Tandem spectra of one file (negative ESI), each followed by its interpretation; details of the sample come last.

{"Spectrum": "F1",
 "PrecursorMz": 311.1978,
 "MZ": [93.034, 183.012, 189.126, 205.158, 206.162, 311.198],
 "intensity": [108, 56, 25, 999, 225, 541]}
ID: Unknown. Observed at 9.3 min. Collision energy 15.

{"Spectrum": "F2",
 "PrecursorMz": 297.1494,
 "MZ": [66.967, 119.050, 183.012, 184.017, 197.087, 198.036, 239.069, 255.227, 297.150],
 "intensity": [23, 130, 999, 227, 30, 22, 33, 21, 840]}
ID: Ion formula probably C19H21O3-. A better scan would help confirm this. Observed at 9.4 min. Collision energy 15.

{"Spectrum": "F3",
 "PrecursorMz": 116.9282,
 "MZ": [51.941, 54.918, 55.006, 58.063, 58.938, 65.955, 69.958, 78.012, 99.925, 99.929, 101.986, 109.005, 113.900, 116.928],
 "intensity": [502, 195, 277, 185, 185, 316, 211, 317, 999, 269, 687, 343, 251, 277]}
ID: Likely inorganic or metal-containing ion. A better scan would help confirm this. Estimated probability 0.64. Observed at 9.6 min. Collision energy 15.

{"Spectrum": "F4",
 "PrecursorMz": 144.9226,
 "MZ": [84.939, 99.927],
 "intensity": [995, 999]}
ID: Likely metal adduct ion. A better scan would help confirm this. Estimated probability 0.76. Observed at 9.7 min. Collision energy 15.

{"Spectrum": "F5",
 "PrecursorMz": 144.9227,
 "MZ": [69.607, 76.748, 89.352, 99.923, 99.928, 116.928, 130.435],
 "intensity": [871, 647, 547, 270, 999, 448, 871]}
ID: Likely metal adduct ion. A better scan would help confirm this. Estimated probability 0.76. Observed at 9.8 min. Collision energy 15.

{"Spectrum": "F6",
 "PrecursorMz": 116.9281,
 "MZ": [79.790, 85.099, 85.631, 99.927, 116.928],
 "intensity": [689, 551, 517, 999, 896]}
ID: Likely inorganic or metal-containing ion. A better scan would help confirm this. Estimated probability 0.78. The spectrum may be mixed. Observed at 9.8 min. Collision energy 15.

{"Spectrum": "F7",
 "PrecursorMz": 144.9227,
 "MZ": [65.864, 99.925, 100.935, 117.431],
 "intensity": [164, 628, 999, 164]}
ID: Likely inorganic or metal-containing ion. A better scan would help confirm this. Estimated probability 0.78. Observed at 9.9 min. Collision energy 15.

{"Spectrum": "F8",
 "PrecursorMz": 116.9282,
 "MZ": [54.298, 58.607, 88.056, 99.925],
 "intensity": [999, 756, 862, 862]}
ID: Likely inorganic or metal-containing ion. A better scan would help confirm this. Estimated probability 0.78. The spectrum may be mixed. Observed at 10.0 min. Collision energy 15.

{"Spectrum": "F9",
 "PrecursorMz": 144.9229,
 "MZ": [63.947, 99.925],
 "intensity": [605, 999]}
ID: Likely inorganic or metal-containing ion. A better scan would help confirm this. Estimated probability 0.75. Observed at 10.0 min. Collision energy 15.

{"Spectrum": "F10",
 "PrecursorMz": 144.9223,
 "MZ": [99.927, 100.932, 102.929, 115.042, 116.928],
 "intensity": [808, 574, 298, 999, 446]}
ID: Likely inorganic or metal-containing ion. A better scan would help confirm this. Estimated probability 0.78. Observed at 10.2 min. Collision energy 15.

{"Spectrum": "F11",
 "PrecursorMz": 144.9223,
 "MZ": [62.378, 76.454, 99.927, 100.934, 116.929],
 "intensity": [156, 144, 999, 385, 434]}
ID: Likely metal adduct ion. Estimated probability 0.77. Observed at 10.3 min. Collision energy 15.

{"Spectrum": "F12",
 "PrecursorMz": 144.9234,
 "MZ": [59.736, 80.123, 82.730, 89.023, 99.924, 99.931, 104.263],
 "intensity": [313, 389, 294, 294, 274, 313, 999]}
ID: Likely metal adduct ion. A better scan would help confirm this. Estimated probability 0.76. Observed at 10.5 min. Collision energy 15.

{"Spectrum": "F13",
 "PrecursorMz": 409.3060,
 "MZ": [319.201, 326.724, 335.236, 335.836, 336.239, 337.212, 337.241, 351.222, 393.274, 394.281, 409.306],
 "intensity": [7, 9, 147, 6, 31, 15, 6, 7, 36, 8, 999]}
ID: Formula candidates: C23H41N2O4-, score 0.82. The first would be C23H42N2O4 as [M-H]-. If C23H41N2O4-: fragments: 393.274 C22H37N2O4-, 337.212 C18H29N2O4-, 335.236 C19H31N2O3-. Observed at 10.7 min. Collision energy 15.

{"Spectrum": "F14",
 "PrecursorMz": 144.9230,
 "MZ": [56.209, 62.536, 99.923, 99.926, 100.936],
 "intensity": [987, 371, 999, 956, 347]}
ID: Likely inorganic or metal-containing ion. Estimated probability 0.80. Observed at 10.9 min. Collision energy 15.

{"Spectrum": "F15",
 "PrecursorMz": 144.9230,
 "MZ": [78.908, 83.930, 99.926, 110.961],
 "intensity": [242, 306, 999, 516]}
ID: Likely inorganic or metal-containing ion. A better scan would help confirm this. Estimated probability 0.78. Observed at 11.0 min. Collision energy 15.

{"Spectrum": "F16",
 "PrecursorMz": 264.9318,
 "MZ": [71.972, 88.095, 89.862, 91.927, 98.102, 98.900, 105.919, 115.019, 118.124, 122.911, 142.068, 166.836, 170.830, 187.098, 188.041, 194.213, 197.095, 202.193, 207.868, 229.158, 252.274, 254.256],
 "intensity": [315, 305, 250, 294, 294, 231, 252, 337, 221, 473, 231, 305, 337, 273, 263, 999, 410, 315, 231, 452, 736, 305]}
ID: Likely inorganic or metal-containing ion. A better scan would help confirm this. Estimated probability 0.75. Observed at 11.0 min. Collision energy 15.

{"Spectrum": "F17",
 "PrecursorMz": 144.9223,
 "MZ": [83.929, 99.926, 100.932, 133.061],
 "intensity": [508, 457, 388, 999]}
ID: Likely metal adduct ion. A better scan would help confirm this. Estimated probability 0.76. Observed at 11.7 min. Collision energy 15.

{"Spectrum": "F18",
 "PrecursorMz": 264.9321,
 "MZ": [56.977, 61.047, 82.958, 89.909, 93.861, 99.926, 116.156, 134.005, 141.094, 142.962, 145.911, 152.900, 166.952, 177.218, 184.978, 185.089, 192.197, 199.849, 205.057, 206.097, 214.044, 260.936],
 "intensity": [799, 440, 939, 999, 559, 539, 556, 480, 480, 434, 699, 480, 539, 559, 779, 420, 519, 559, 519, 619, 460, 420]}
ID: Likely inorganic or metal-containing ion. A better scan would help confirm this. Estimated probability 0.78. Observed at 12.0 min. Collision energy 15.

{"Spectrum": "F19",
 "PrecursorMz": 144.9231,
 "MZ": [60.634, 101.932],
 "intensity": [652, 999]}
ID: Likely metal adduct ion. A better scan would help confirm this. Estimated probability 0.75. Observed at 12.0 min. Collision energy 15.

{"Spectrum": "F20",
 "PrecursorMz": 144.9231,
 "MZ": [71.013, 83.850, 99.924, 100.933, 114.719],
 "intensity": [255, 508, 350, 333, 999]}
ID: Likely inorganic or metal-containing ion. A better scan would help confirm this. Estimated probability 0.78. Observed at 12.2 min. Collision energy 15.

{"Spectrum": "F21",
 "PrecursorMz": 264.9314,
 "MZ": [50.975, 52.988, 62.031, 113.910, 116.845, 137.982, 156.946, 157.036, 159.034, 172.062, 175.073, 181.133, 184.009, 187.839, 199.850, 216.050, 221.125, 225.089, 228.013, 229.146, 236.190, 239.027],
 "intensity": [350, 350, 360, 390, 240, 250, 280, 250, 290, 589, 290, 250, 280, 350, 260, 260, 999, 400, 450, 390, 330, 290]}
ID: Likely inorganic or metal-containing ion. A better scan would help confirm this. Estimated probability 0.75. Observed at 13.1 min. Collision energy 15.

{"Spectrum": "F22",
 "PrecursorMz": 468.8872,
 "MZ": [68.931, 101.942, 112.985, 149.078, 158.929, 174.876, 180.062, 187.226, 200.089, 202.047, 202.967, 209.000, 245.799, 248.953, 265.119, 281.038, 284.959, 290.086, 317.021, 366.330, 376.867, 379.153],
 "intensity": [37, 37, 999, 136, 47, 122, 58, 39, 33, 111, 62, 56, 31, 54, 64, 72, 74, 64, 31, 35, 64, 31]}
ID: Likely inorganic or metal-containing ion. A better scan would help confirm this. Estimated probability 0.78. Observed at 13.4 min. Collision energy 15.

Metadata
Acquired on: Waters SYNAPT G2-S
